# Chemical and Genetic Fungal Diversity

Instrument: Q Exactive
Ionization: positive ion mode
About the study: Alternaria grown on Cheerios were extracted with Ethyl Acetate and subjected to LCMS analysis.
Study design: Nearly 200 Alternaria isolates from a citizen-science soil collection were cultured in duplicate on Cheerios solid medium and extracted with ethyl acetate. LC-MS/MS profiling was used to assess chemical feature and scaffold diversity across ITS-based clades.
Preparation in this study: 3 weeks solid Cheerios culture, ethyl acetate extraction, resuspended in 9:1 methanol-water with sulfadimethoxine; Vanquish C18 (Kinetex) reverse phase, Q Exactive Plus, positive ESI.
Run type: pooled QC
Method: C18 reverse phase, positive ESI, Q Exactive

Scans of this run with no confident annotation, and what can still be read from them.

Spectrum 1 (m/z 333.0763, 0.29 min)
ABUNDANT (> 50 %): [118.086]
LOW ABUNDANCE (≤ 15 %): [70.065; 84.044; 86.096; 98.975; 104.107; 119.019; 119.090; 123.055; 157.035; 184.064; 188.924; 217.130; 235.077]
Small ions: 118.086 C5H12NO2+, 104.107 C5H14NO+.

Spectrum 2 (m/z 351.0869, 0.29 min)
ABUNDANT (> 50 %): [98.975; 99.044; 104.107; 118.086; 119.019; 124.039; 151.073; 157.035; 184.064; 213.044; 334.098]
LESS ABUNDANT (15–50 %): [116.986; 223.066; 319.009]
Small ions: 118.086 C5H12NO2+, 104.107 C5H14NO+. Possible markers: 104.107 (choline).

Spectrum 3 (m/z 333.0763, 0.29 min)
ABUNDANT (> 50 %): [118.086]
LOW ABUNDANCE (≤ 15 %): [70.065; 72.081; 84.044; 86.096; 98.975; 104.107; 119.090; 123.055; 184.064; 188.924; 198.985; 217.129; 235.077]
Small ions: 118.086 C5H12NO2+, 104.107 C5H14NO+.

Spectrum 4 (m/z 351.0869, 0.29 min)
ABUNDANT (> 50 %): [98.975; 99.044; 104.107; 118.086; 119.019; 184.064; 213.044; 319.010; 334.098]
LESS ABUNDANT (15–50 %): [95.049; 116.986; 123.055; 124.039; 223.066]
Small ions: 124.039 C6H6NO2+, 123.055 C6H7N2O+, 118.086 C5H12NO2+, 104.107 C5H14NO+, 99.044 C5H7O2+. Possible markers: 104.107 (choline).

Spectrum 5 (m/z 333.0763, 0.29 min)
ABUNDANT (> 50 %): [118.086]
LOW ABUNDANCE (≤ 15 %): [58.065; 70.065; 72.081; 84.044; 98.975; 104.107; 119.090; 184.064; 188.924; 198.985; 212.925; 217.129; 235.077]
Small ions: 118.086 C5H12NO2+, 104.107 C5H14NO+, 84.044 C4H6NO+, 70.065 C4H8N+.

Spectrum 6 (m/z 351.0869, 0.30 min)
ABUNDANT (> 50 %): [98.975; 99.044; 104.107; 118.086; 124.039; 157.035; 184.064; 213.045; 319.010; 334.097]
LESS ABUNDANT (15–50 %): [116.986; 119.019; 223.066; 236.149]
Small ions: 124.039 C6H6NO2+, 118.086 C5H12NO2+, 104.107 C5H14NO+. Possible markers: 104.107 (choline).

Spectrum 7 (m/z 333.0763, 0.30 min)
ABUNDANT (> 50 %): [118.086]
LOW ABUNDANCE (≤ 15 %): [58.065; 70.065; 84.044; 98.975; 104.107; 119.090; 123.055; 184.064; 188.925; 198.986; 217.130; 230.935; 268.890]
Small ions: 118.086 C5H12NO2+, 104.107 C5H14NO+, 70.065 C4H8N+.

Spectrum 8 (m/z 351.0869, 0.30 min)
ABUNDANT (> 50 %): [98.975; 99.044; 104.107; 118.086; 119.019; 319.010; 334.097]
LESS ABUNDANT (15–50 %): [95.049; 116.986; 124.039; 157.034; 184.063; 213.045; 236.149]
Small ions: 124.039 C6H6NO2+, 118.086 C5H12NO2+, 104.107 C5H14NO+. Possible markers: 104.107 (choline).

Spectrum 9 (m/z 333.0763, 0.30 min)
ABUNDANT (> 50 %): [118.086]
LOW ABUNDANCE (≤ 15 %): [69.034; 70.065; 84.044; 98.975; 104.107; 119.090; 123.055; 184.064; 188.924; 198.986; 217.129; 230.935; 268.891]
Small ions: 123.055 C6H7N2O+, 118.086 C5H12NO2+, 104.107 C5H14NO+, 84.044 C4H6NO+, 70.065 C4H8N+.

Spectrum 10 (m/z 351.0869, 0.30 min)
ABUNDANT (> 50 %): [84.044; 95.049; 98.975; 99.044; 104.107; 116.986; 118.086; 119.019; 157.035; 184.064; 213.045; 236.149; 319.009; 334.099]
Small ions: 118.086 C5H12NO2+, 104.107 C5H14NO+, 95.049 C6H7O+, 84.044 C4H6NO+. Possible markers: 104.107 (choline), 84.044 (glutamate or glutamine fragment).

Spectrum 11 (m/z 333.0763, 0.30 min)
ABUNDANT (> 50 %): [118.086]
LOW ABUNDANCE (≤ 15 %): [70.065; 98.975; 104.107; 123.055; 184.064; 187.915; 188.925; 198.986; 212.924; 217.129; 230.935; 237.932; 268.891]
Tentative composition C20H13O5+. This spectrum alone may not be enough to confirm it. Much of the strong signal is not assigned to this ion.

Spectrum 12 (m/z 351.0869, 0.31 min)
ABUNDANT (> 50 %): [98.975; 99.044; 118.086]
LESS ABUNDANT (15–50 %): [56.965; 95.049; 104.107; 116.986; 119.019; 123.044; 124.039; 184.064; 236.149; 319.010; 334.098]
Small ions: 123.044 C7H7O2+, 118.086 C5H12NO2+, 104.107 C5H14NO+. Possible markers: 104.107 (choline).

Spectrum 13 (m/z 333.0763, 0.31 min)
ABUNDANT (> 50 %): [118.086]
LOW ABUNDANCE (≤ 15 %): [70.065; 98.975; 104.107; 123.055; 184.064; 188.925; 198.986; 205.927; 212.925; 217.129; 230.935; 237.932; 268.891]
Tentative composition C20H13O5+. This spectrum alone may not be enough to confirm it. Much of the strong signal is not assigned to this ion.

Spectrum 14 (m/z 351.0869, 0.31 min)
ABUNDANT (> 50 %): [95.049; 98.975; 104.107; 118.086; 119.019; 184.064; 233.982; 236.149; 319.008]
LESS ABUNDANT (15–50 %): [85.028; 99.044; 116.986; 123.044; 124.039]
Small ions: 123.044 C7H7O2+, 118.086 C5H12NO2+, 104.107 C5H14NO+, 95.049 C6H7O+, 85.028 C4H5O2+. Possible markers: 104.107 (choline).

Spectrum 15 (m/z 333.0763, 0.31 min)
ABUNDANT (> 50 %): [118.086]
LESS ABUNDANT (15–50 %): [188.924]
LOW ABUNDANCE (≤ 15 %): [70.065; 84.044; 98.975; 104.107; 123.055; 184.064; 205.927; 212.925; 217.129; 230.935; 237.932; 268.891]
Small ions: 118.086 C5H12NO2+, 104.107 C5H14NO+, 84.044 C4H6NO+, 70.065 C4H8N+.

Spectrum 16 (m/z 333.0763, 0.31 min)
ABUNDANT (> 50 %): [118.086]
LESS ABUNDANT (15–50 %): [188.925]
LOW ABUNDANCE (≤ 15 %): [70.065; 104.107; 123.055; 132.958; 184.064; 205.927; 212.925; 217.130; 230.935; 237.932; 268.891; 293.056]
Tentative composition C20H13O5+. This spectrum alone may not be enough to confirm it. Much of the strong signal is not assigned to this ion.

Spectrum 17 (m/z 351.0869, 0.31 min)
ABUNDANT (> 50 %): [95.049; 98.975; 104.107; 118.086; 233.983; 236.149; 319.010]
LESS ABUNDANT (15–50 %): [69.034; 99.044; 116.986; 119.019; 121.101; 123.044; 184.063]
Small ions: 121.101 C9H13+, 118.086 C5H12NO2+, 104.107 C5H14NO+, 99.044 C5H7O2+, 69.034 C4H5O+. Possible markers: 104.107 (choline).

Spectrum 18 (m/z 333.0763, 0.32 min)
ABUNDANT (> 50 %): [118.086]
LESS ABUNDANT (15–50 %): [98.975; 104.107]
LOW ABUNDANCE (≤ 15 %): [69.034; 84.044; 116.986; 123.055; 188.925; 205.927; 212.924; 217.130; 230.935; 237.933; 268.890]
Tentative composition C20H13O5+. This spectrum alone may not be enough to confirm it. Much of the strong signal is not assigned to this ion.

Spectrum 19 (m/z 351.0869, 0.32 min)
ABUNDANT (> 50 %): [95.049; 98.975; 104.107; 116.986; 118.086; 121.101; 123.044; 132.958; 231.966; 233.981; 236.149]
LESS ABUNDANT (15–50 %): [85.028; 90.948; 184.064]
Small ions: 123.044 C7H7O2+, 121.101 C9H13+, 118.086 C5H12NO2+, 104.107 C5H14NO+, 85.028 C4H5O2+. Possible markers: 104.107 (choline).

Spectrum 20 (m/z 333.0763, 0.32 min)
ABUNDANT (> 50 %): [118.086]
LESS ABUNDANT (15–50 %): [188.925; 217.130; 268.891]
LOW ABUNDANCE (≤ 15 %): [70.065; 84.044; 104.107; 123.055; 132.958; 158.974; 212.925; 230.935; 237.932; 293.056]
Tentative composition C20H13O5+. This spectrum alone may not be enough to confirm it. Much of the strong signal is not assigned to this ion.

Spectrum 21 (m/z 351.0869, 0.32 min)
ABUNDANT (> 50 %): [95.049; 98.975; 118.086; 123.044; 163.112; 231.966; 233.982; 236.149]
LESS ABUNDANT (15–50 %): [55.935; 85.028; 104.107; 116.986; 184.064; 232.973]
Small ions: 118.086 C5H12NO2+, 104.107 C5H14NO+, 85.028 C4H5O2+. Possible markers: 104.107 (choline).

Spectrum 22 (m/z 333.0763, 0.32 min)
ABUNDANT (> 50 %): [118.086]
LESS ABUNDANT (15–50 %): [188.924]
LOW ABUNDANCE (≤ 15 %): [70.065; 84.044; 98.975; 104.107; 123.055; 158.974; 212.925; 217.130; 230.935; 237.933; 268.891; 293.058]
Small ions: 118.086 C5H12NO2+, 104.107 C5H14NO+, 84.044 C4H6NO+, 70.065 C4H8N+.

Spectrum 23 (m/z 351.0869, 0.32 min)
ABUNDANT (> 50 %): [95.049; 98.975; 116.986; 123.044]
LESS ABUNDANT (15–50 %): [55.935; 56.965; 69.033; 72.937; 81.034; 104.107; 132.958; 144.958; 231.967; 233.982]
Small ions: 104.107 C5H14NO+. Possible markers: 104.107 (choline).

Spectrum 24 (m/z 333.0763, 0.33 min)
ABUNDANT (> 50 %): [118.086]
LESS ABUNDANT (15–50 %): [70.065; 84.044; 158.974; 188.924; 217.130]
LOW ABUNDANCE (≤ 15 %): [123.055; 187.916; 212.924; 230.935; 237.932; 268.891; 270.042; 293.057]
Small ions: 123.055 C6H7N2O+, 118.086 C5H12NO2+, 84.044 C4H6NO+, 70.065 C4H8N+. Possible markers: 84.044 (glutamate or glutamine fragment), 70.065 (proline immonium).

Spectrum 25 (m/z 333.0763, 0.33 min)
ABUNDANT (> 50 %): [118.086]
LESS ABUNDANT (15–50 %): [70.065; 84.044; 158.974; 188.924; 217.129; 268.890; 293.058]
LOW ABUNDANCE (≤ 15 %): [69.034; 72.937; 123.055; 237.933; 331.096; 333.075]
Small ions: 123.055 C6H7N2O+, 118.086 C5H12NO2+, 84.044 C4H6NO+, 70.065 C4H8N+, 69.034 C4H5O+. Possible markers: 84.044 (glutamate or glutamine fragment), 70.065 (proline immonium).

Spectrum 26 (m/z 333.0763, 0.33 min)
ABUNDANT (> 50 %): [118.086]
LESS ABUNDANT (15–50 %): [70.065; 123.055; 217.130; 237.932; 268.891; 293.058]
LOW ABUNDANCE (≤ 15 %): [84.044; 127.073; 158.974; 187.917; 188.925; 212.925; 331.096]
Small ions: 123.055 C6H7N2O+, 118.086 C5H12NO2+, 84.044 C4H6NO+, 70.065 C4H8N+. Possible markers: 70.065 (proline immonium).

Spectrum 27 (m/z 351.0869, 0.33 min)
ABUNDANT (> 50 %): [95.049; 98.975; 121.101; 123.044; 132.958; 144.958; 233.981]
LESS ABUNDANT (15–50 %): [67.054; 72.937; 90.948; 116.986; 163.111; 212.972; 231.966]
Small ions: 121.101 C9H13+, 67.054 C5H7+.

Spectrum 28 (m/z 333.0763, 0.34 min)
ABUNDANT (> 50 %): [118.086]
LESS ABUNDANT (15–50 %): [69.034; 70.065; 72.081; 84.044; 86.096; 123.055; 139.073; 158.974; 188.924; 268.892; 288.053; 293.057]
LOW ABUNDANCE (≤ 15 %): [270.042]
Small ions: 123.055 C6H7N2O+, 118.086 C5H12NO2+, 86.096 C5H12N+, 84.044 C4H6NO+, 72.081 C4H10N+, 70.065 C4H8N+. Possible markers: 86.096 (leucine or isoleucine immonium), 84.044 (glutamate or glutamine fragment), 70.065 (proline immonium).

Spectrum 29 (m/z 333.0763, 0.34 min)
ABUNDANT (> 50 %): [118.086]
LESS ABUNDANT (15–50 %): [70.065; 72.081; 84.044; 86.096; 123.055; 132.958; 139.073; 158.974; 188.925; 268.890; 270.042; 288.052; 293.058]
Small ions: 118.086 C5H12NO2+, 86.096 C5H12N+, 84.044 C4H6NO+, 72.081 C4H10N+, 70.065 C4H8N+. Possible markers: 86.096 (leucine or isoleucine immonium), 84.044 (glutamate or glutamine fragment), 70.065 (proline immonium).
